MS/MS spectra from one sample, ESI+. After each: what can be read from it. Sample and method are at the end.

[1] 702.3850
strong (>30%): 113.0598 [C6H9O2+]
medium (5-30%): 213.1123 [C11H17O4+] 195.1017 [C11H15O3+] 161.0963 [C11H13O+] 151.0758 [C9H11O2+] 133.0861 123.0804 [C8H11O+] 101.0598 [C5H9O2+] 95.0857 [C7H11+] 89.0599
weak (<5%): 507.2759 [C31H39O6+] 329.1750 301.1641 247.1327 [C15H19O3+] 177.1125 174.0996 169.0859 167.1067 135.0803 127.0754 99.0443 83.0492
Tentative composition C38H56NO11+. (p = 0.54). tR 5.9 min.

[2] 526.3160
strong (>30%): 526.3163 [C31H44NO6+ precursor] 480.2746 [C29H38NO5+ loss of C2H6O] 358.2015 [C21H28NO4+] 178.0863 [C10H12NO2+] 89.0598
medium (5-30%): 462.2637 [C29H36NO4+ loss of C2H8O2] 346.2015 [C20H28NO4+] 327.2012 300.1954 [C19H26NO2+] 300.1589 [C18H22NO3+] 192.1019 [C11H14NO2+] 177.1122 151.1118 [C10H15O+] 150.0550 [C8H8NO2+] 133.0860 113.0597 [C6H9O2+]
weak (<5%): 330.2063 [C20H28NO3+] 180.1018 166.0861 [C9H12NO2+] 135.1169 [C10H15+] 123.1168 [C9H15+] 109.1012 [C8H13+]
Tentative composition C31H44NO6+. (p = 0.79). tR 6.0 min.

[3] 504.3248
strong (>30%): 431.2345 [C25H36O4P+ loss of C4H11N] 375.1721 [C21H28O4P+] 319.1092 [C17H20O4P+]
medium (5-30%): 487.2972 [C29H44O4P+ loss of NH3] 263.0465 [C13H12O4P+]
[M+NH4]+ of C29H43O4P; best candidate, uncertain: CC(C)(C)c1cc2c(c(C(C)(C)C)c1)OP(=O)(O)Oc1c(cc(C(C)(C)C)cc1C(C)(C)C)C2. (p = 0.63). tR 6.0 min.
Chance of each structure for C29H43O4P [M+NH4]+: CC(C)(C)c1cc2c(c(C(C)(C)C)c1)OP(=O)(O)Oc1c(cc(C(C)(C)C)cc1C(C)(C)C)C2 (0.63); other (0.37)

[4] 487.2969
strong (>30%): 375.1722 [C21H28O4P+] 319.1093 [C17H20O4P+] 263.0467 [C13H12O4P+]
medium (5-30%): 431.2346 [C25H36O4P+ loss of C4H8]
weak (<5%): 487.2977 [C29H44O4P+ precursor]
[M+H]+ of C29H43O4P; best candidate, uncertain: CC(C)(C)c1cc2c(c(C(C)(C)C)c1)OP(=O)(O)Oc1c(cc(C(C)(C)C)cc1C(C)(C)C)C2. Class: Organic phosphoric acids and derivatives. (p = 0.54). tR 6.0 min.
Chance of each structure for C29H43O4P [M+H]+: CC(C)(C)c1cc2c(c(C(C)(C)C)c1)OP(=O)(O)Oc1c(cc(C(C)(C)C)cc1C(C)(C)C)C2 (0.54); CC(C)(C)c1ccc2c(C(C)(C)C)c1Cc1c(C(C)(C)C)ccc(c1C(C)(C)C)OP(=O)(O)O2 (0.04); COP1(=O)Oc2c(cc(C(C)(C)C)cc2C(C)(C)C)-c2cc(C(C)(C)C)cc(C(C)(C)C)c2O1 (0.04); CC(C)(C)c1cc2c(c(C(C)(C)C)c1)Cc1c(cc(C(C)(C)C)cc1C(C)(C)C)OP(=O)(O)O2 (0.04); other (0.34)

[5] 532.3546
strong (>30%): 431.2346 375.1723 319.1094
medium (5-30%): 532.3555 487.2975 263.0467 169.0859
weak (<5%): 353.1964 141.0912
Neutral losses: C2H7N to 487.2975. Tentative formulas, best first: C31H51NO4P+ 0.74. If right, neutral C31H50NO4P, [M+H]+. Under C31H51NO4P+: fragment formulas: 487.2975 C29H44O4P+, 431.2346 C25H36O4P+, 375.1723 C21H28O4P+, 319.1094 C17H20O4P+, 263.0467 C13H12O4P+. tR 6.0 min.

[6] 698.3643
strong (>30%): 259.1327 [C16H19O3+] 173.0962 [C12H13O+] 143.0703 [C7H11O3+]
medium (5-30%): 595.3019 [C33H43N2O8+] 495.2382 [C29H35O7+] 329.1706 [C15H25N2O6+] 311.1597 [C15H23N2O5+] 285.1807 [C14H25N2O4+] 277.1432 [C16H21O4+] 219.1017 [C13H15O3+] 171.0805 [C12H11O+] 145.1012 [C11H13+] 145.0648 [C10H9O+] 143.1179 [C7H15N2O+] 135.0804 [C9H11O+] 135.0440 [C8H7O2+] 133.0648 [C9H9O+] 131.0492 [C9H7O+] 117.0699 [C9H9+] 113.0597 [C6H9O2+] 105.0699 [C8H9+] 87.0442 [C4H7O2+]
Tentative composition C37H52N3O10+. (p = 0.59). tR 6.0 min.

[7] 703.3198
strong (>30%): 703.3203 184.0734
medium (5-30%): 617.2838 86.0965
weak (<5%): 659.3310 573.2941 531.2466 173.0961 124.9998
Low-mass fragments fit 86.0965 C5H12N+. Tentative formulas, best first: C37H48N2NaO10+ 0.13. tR 6.0 min.

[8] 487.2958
strong (>30%): 375.1723 [C21H28O4P+] 319.1093 [C17H20O4P+] 263.0467 [C13H12O4P+]
medium (5-30%): 431.2347 [C25H36O4P+ loss of C4H8]
[M+H]+ of C29H43O4P; best candidate, uncertain: CC(C)(C)c1cc2c(c(C(C)(C)C)c1)OP(=O)(O)Oc1c(cc(C(C)(C)C)cc1C(C)(C)C)C2. (p = 0.54). tR 6.0 min.
Chance of each structure for C29H43O4P [M+H]+: CC(C)(C)c1cc2c(c(C(C)(C)C)c1)OP(=O)(O)Oc1c(cc(C(C)(C)C)cc1C(C)(C)C)C2 (0.54); CC(C)(C)c1ccc2c(C(C)(C)C)c1Cc1c(C(C)(C)C)ccc(c1C(C)(C)C)OP(=O)(O)O2 (0.04); COP1(=O)Oc2c(cc(C(C)(C)C)cc2C(C)(C)C)-c2cc(C(C)(C)C)cc(C(C)(C)C)c2O1 (0.04); CC(C)(C)c1cc2c(c(C(C)(C)C)c1)Cc1c(cc(C(C)(C)C)cc1C(C)(C)C)OP(=O)(O)O2 (0.04); other (0.34)

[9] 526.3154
strong (>30%): 526.3162 [C31H44NO6+ precursor] 480.2746 [C29H38NO5+ loss of C2H6O] 358.2015 [C21H28NO4+] 192.1019 [C11H14NO2+] 89.0598
medium (5-30%): 509.4045 462.2639 [C29H36NO4+ loss of C2H8O2] 346.2021 [C20H28NO4+] 330.2059 [C20H28NO3+] 312.1587 [C19H22NO3+] 180.1019 [C10H14NO2+] 178.0863 [C10H12NO2+] 177.1121 164.0704 [C9H10NO2+] 152.0706 [C8H10NO2+] 151.1118 [C10H15O+] 133.0859 123.1168 [C9H15+] 113.0597 [C6H9O2+] 109.1012 [C8H13+]
weak (<5%): 312.1955 [C20H26NO2+] 85.1013 [C6H13+]
Tentative composition C31H44NO6+. (p = 0.79). tR 6.1 min.

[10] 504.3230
strong (>30%): 431.2346 [C25H36O4P+ loss of C4H11N] 375.1721 [C21H28O4P+] 319.1092 [C17H20O4P+]
medium (5-30%): 487.2972 [C29H44O4P+ loss of NH3] 263.0465 [C13H12O4P+]
[M+NH4]+ of C29H43O4P; best candidate, uncertain: CC(C)(C)c1cc2c(c(C(C)(C)C)c1)OP(=O)(O)Oc1c(cc(C(C)(C)C)cc1C(C)(C)C)C2. (p = 0.63). tR 6.1 min.
Chance of each structure for C29H43O4P [M+NH4]+: CC(C)(C)c1cc2c(c(C(C)(C)C)c1)OP(=O)(O)Oc1c(cc(C(C)(C)C)cc1C(C)(C)C)C2 (0.63); other (0.37)

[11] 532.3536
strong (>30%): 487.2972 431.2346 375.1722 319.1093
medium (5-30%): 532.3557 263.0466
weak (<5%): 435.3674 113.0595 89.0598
Tentative composition C24H54NO9S+. A better scan would help confirm this. tR 6.1 min.

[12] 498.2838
strong (>30%): 158.1176 [C8H16NO2+] 113.0597 [C6H9O2+]
medium (5-30%): 179.1066 [C11H15O2+] 127.0754 [C7H11O2+]
weak (<5%): 492.4075 224.1657 135.0804 [C9H11O+] 119.0858 88.0393 83.0491
Tentative composition C29H40NO6+. (p = 0.64). tR 6.1 min.

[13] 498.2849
strong (>30%): 127.0754 [C7H11O2+] 113.0599 [C6H9O2+] 83.0493 [C5H7O+]
weak (<5%): 492.4023 449.9827 368.8124 261.1461 244.9678 135.0805 119.0860 114.0634 95.0855 87.9821 83.9563 81.0700
Likely formula C29H36O6 ([M+NH4]+, ion C29H40NO6+). Class: Benzene and substituted derivatives. (p = 0.75). tR 6.1 min.
Chance of each structure for C29H36O6 [M+NH4]+: C=C(C)C(=O)OCCCOc1ccc(C(C)(C)c2ccc(OCCCOC(=O)C(=C)C)cc2)cc1 (0.30); CC=C(O)C(=O)CCCOc1ccc(C(C)(C)c2ccc(OCCCC(=O)C(O)=CC)cc2)cc1 (0.06); C=C(C)C(=O)OC(C)COc1ccc(C(C)(C)c2ccc(OCC(C)OC(=O)C(=C)C)cc2)cc1 (0.05); CCC(=O)C(=O)CCCOc1ccc(C(C)(C)c2ccc(OCCCC(=O)C(=O)CC)cc2)cc1 (0.04); CC=C(C)C(=O)OCCOc1ccc(C(C)(C)c2ccc(OCCOC(=O)C(C)=CC)cc2)cc1 (0.03); other (0.52)

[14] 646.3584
strong (>30%): 646.3587 [C35H52NO10+ precursor] 192.1018 [C11H14NO2+] 113.0597 [C6H9O2+]
medium (5-30%): 618.3272 [C33H48NO10+ loss of C2H4] 600.3167 [C33H46NO9+ loss of C2H6O] 164.0706 [C9H10NO2+] 123.1168 [C9H15+]
weak (<5%): 232.1331
Ion formula C35H52NO10+; adduct and structure open. A better scan would help confirm this. (p = 0.90). tR 6.2 min.

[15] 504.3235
strong (>30%): 487.2974 [C29H44O4P+ loss of NH3] 431.2347 [C25H36O4P+ loss of C4H11N] 375.1723 [C21H28O4P+] 319.1093 [C17H20O4P+]
medium (5-30%): 263.0467 [C13H12O4P+]
[M+NH4]+ of C29H43O4P; best candidate, uncertain: CC(C)(C)c1cc2c(c(C(C)(C)C)c1)OP(=O)(O)Oc1c(cc(C(C)(C)C)cc1C(C)(C)C)C2. (p = 0.63). tR 6.2 min.
Chance of each structure for C29H43O4P [M+NH4]+: CC(C)(C)c1cc2c(c(C(C)(C)C)c1)OP(=O)(O)Oc1c(cc(C(C)(C)C)cc1C(C)(C)C)C2 (0.63); other (0.37)

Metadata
Organism or sample type: Homo sapiens
Mass spectrometer: Q Exactive
Preparation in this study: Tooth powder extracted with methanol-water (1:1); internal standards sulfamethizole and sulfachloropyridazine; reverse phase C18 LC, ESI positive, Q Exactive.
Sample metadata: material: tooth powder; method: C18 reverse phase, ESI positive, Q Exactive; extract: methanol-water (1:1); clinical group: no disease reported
Title: phase2 1000 teeth
MassIVE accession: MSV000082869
